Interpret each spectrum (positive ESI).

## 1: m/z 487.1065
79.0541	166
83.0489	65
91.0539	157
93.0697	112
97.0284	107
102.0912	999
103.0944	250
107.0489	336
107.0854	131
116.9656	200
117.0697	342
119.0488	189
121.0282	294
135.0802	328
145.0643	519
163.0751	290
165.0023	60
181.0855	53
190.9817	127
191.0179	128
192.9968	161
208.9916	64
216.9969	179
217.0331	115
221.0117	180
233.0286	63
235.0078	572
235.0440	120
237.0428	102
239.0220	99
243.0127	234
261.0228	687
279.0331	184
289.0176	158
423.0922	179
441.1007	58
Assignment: Small ions: 135.0802 C9H11O+, 117.0697 C9H9+, 107.0854 C8H11+, 107.0489 C7H7O+, 102.0912 C5H12NO+, 97.0284 C5H5O2+, 93.0697 C7H9+, 91.0539 C7H7+, 83.0489 C5H7O+, 79.0541 C6H7+. Formula candidates: C14H24N4O13P+ (87% of fragment height). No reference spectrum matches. Retention 1.6 min.

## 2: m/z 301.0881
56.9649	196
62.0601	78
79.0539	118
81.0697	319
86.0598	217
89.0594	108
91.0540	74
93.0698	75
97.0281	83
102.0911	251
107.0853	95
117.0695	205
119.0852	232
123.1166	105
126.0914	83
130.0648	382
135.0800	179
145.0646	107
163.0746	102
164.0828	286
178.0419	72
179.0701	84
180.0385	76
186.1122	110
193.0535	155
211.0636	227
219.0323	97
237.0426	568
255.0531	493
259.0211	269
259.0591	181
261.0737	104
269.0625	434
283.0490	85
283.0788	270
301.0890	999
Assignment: Likely calcium adduct ion: CaC11H21N2O3S+. Retention 1.6 min.

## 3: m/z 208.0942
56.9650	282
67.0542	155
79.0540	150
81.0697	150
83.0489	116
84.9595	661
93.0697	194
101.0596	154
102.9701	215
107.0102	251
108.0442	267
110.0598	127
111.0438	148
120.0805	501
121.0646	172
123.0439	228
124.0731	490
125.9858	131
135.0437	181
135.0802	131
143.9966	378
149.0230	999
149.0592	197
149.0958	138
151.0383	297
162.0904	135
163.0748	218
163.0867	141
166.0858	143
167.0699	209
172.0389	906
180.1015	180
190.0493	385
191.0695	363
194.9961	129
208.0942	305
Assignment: The ion is C9H15NNaO3+. This ion alone may not settle the call. Retention 1.7 min.

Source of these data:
Sample origin: Alternaria
Acquired on: Q Exactive
Preparation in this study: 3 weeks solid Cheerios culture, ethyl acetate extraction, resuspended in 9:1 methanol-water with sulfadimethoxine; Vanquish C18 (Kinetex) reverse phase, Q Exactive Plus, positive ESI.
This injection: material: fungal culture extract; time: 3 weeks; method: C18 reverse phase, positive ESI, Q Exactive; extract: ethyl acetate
Study: Chemical and Genetic Fungal Diversity
MassIVE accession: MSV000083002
